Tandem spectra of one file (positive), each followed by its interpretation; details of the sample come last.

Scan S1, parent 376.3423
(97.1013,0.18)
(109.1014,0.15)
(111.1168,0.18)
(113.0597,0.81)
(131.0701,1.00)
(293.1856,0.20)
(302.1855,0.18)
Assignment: Best ion formula, uncertain: C21H46NO4+. (p = 0.66). Elutes at 24.1 min.
Annotated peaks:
131.0701 C6H11O3+
113.0597 C6H9O2+
111.1168 C8H15+
109.1014 C8H13+
97.1013 C7H13+
Candidates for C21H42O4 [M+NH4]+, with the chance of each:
2-methyl-6-[(2R)-pentadecan-2-yl]oxyoxane-3,5-diol, CCCCCCCCCCCCCC(C)OC1OC(C)C(O)CC1O: 0.31
something else: 0.69

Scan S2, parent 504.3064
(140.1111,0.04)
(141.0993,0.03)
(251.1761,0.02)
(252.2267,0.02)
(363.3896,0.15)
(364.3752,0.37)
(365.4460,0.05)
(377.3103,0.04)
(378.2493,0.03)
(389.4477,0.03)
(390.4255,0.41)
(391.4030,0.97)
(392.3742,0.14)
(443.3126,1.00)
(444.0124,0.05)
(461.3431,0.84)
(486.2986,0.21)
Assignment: The ion is C23H48NNaO7P+. This scan alone may not settle the call. Elutes at 24.5 min.

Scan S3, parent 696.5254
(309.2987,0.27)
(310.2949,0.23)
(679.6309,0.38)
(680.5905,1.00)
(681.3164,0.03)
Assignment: Likely inorganic or metal-containing ion. (p = 0.80). Elutes at 24.5 min.

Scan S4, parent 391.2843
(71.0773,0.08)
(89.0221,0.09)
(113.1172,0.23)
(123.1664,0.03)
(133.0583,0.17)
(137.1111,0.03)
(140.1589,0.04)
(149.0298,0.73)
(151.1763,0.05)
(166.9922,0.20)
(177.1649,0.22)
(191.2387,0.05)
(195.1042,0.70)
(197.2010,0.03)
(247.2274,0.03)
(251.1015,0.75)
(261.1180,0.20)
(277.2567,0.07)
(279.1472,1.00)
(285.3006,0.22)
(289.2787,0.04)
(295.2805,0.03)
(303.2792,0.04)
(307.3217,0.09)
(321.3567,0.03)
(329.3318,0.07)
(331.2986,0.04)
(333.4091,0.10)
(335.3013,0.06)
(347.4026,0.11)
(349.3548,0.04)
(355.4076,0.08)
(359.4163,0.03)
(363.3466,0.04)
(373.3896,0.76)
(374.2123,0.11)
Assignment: Best ion formula, uncertain: C24H39O4+. Much of the strong signal is not assigned to this ion. Elutes at 24.6 min.

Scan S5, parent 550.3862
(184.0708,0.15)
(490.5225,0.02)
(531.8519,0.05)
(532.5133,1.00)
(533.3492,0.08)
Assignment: Best ion formula, uncertain: C28H57NO7P+. Elutes at 24.6 min.

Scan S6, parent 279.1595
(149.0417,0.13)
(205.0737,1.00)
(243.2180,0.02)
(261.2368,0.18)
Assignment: The ion is C16H23O4+. This scan alone may not settle the call. Much of the strong signal is not assigned to this ion. Elutes at 24.7 min.

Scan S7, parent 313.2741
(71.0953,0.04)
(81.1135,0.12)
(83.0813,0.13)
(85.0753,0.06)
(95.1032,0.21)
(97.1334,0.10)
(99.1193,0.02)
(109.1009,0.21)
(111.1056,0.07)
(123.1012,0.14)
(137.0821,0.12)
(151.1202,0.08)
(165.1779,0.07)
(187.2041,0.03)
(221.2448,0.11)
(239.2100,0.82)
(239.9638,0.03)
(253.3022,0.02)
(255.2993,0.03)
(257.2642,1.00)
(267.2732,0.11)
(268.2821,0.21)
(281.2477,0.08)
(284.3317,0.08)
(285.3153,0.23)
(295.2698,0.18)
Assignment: The ion is C19H37O3+. This scan alone may not settle the call. Much of the strong signal is not assigned to this ion. Elutes at 24.8 min.

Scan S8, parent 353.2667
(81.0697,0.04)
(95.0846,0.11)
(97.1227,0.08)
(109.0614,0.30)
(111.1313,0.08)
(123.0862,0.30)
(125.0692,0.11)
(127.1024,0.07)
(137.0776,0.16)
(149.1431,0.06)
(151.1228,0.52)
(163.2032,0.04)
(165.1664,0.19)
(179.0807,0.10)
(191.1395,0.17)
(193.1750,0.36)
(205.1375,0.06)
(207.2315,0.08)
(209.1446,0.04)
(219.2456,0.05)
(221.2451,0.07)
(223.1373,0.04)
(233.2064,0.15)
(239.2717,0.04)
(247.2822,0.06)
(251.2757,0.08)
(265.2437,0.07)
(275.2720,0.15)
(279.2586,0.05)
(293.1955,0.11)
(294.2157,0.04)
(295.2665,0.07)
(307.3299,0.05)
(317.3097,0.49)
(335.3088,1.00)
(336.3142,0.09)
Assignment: Best ion formula, uncertain: C19H38NaO4+. Another ion of the same compound would help confirm this. Elutes at 24.8 min.

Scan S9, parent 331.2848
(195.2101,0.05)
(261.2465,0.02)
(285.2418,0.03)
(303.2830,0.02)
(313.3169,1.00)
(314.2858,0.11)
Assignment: Best ion formula, uncertain: C19H39O4+. This scan alone may not settle the call. Much of the strong signal is not assigned to this ion. Elutes at 24.9 min.

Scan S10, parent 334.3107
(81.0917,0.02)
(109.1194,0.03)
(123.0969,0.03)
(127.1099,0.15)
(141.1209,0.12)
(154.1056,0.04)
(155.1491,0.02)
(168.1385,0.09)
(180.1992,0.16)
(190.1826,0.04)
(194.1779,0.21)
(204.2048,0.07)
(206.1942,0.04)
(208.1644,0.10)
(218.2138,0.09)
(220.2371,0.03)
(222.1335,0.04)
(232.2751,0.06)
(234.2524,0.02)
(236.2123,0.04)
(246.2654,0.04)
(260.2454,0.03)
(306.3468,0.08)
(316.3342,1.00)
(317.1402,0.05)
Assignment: Best ion formula, uncertain: C22H40NO+. This scan alone may not settle the call. Much of the strong signal is not assigned to this ion. Elutes at 25.3 min.

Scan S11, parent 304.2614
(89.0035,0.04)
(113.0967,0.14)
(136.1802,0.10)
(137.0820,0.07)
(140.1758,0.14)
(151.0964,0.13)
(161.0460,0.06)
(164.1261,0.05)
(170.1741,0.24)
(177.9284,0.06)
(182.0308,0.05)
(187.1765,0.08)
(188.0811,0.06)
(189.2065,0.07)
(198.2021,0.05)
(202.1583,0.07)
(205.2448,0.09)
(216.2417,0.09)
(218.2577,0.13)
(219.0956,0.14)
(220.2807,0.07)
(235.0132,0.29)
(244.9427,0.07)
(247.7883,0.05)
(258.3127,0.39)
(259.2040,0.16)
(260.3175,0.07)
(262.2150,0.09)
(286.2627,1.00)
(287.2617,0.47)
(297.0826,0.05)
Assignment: The ion is C18H35NNaO+. Another ion of the same compound would help confirm this. Elutes at 25.5 min.

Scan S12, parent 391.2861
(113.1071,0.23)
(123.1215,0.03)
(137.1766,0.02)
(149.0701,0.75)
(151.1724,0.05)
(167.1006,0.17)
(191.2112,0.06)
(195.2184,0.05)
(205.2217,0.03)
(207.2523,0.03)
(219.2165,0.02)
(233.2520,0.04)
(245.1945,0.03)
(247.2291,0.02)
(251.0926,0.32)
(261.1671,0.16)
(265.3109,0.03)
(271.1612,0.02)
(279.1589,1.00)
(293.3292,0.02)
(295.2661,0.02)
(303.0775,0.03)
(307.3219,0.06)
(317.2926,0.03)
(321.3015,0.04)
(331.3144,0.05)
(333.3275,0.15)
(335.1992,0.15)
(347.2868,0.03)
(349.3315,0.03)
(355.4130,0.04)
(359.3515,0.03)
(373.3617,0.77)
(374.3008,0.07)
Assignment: Best ion formula, uncertain: C24H39O4+. This scan alone may not settle the call. Much of the strong signal is not assigned to this ion. Elutes at 25.7 min.

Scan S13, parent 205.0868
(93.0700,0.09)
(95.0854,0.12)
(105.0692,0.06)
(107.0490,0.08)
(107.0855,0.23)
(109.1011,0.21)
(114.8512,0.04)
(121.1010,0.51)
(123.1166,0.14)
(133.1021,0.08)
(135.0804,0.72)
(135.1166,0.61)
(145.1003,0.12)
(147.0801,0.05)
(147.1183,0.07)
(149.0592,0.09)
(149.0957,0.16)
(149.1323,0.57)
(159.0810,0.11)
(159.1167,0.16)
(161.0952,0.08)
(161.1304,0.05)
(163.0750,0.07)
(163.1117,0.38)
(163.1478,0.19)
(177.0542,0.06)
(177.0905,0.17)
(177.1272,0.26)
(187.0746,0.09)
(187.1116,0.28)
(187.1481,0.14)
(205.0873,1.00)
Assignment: The ion is C12H13O3+. Elutes at 25.7 min.

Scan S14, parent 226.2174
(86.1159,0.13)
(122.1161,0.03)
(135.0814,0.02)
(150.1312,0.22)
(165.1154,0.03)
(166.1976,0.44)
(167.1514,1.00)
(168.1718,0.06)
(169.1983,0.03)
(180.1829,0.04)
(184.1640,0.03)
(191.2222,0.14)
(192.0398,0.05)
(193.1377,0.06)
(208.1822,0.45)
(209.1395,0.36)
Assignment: Best ion formula, uncertain: C14H28NO+. This scan alone may not settle the call. Much of the strong signal is not assigned to this ion. Elutes at 25.7 min.

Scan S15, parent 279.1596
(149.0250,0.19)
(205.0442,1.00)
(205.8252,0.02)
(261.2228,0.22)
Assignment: The ion is C16H23O4+. This scan alone may not settle the call. Much of the strong signal is not assigned to this ion. Elutes at 25.8 min.

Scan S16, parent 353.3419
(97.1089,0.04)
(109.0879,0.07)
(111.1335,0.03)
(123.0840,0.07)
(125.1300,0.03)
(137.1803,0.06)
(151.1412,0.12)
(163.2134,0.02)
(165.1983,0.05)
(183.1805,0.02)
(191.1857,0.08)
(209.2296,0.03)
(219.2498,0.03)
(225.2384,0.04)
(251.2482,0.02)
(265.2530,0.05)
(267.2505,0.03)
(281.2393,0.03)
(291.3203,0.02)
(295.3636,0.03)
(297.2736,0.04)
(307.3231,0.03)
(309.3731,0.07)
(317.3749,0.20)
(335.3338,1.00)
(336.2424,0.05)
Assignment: The ion is C23H45O2+. This scan alone may not settle the call. Elutes at 26.0 min.

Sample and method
Organism: Homo sapiens
MS platform: LTQ Orbitrap Velos
This injection: treatment: mock infection (control); method: lipidomics LC-MS/MS, HSST3 column, positive mode; time: 36 h; material: primary lung fibroblasts
Title: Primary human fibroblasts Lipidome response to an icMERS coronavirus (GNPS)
